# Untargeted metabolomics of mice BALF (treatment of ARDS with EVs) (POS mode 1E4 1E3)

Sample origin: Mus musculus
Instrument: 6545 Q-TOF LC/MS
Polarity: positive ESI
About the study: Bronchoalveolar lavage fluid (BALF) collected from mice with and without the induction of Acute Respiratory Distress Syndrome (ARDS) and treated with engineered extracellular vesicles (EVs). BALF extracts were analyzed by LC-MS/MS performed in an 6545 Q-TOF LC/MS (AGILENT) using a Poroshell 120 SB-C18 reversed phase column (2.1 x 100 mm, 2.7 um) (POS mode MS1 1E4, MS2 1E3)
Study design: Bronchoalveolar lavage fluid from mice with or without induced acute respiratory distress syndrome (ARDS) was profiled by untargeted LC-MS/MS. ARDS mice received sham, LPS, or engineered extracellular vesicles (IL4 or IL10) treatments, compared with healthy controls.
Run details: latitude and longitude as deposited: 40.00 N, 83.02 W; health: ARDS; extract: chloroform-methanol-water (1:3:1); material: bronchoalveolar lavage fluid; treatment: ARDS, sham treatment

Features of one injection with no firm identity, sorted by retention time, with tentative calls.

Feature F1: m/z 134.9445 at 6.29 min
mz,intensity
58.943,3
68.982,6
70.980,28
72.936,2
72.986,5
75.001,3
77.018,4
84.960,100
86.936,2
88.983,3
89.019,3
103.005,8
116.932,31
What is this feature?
Reads as inorganic or metal-containing ion.

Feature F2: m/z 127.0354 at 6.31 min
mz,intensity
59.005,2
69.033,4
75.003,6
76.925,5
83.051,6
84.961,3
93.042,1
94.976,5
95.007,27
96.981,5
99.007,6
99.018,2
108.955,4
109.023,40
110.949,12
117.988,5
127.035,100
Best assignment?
Likely magnesium adduct ion: MgC3H7N2O2+. This scan alone may not settle the call.

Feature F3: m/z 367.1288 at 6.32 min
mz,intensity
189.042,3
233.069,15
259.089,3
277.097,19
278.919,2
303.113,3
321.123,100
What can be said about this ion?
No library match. Formula candidates: C20H19N2O5+ (58% of fragment height). Losses from the precursor: CH2O2 to 321.123.

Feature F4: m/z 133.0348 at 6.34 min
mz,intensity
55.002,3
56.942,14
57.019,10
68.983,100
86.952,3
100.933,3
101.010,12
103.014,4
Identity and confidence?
Likely magnesium adduct ion: MgC3H9O4+.

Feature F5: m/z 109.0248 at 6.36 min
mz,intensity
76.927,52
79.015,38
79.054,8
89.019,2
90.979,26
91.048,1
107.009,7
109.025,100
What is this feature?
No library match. Formula: undetermined. Losses from the precursor: CH2O to 79.015.

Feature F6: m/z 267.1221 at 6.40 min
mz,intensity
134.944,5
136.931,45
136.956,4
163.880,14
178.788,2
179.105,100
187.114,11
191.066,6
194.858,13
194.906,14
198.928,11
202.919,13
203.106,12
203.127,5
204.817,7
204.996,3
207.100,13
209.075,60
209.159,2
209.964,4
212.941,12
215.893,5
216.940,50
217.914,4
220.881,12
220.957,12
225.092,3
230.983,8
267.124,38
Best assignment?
Ion formula probably C12H20NaO5+. This scan alone may not settle the call. Some main peaks are unassigned, so the spectrum may be mixed.

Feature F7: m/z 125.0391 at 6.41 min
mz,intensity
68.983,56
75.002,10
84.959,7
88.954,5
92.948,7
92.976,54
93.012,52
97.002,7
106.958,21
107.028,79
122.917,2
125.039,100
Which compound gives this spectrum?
Likely aluminium adduct ion: AlC2H10O4+.

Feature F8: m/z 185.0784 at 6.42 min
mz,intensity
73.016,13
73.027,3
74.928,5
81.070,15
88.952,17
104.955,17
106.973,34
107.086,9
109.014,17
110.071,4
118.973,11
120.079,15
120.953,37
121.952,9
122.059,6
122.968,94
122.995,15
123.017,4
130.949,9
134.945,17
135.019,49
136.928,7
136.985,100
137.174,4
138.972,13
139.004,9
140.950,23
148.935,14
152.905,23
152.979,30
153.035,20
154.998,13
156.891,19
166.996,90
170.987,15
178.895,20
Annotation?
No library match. Formula: undetermined.

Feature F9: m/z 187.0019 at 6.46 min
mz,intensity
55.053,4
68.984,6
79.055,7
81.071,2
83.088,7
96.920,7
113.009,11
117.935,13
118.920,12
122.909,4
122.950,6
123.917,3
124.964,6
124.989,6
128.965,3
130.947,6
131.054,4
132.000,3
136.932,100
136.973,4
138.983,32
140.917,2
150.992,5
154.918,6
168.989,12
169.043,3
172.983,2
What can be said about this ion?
Reads as inorganic or metal-containing ion.

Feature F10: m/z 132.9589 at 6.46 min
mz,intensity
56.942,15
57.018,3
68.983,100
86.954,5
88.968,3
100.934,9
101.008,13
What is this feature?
Reads as inorganic or metal-containing ion.

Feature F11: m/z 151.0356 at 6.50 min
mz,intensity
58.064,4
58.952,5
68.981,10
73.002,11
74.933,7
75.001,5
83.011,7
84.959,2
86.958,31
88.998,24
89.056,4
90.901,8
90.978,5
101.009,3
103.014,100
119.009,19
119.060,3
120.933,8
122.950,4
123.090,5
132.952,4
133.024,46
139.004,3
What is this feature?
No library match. Formula: undetermined. Losses from the precursor: H2O to 133.024, CH4O to 119.009.

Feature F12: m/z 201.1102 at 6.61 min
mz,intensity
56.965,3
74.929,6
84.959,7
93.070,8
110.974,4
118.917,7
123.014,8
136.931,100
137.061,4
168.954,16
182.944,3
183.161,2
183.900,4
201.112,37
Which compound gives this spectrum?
Reads as inorganic or metal-containing ion.

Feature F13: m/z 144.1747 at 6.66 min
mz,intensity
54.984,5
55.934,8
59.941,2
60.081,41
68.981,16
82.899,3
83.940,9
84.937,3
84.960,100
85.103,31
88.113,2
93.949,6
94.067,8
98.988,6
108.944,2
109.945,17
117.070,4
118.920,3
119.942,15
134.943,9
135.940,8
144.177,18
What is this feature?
Ion formula probably C9H22N+. This scan alone may not settle the call. Some main peaks are unassigned, so the spectrum may be mixed.

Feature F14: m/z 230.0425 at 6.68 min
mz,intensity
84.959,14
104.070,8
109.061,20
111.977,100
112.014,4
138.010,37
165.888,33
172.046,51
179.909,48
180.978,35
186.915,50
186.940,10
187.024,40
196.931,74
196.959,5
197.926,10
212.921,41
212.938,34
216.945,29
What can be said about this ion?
Reads as inorganic or metal-containing ion.

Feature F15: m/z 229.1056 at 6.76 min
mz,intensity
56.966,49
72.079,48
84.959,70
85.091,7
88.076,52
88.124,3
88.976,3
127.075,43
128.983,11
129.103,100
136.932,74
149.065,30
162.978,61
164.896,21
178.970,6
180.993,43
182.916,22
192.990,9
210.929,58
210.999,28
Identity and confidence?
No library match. Formula: undetermined.

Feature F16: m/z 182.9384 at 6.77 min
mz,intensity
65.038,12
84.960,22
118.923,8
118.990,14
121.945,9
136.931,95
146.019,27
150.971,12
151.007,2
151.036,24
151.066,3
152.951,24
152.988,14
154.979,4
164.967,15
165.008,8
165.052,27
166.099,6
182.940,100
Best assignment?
Reads as inorganic or metal-containing ion. This scan alone may not settle the call.
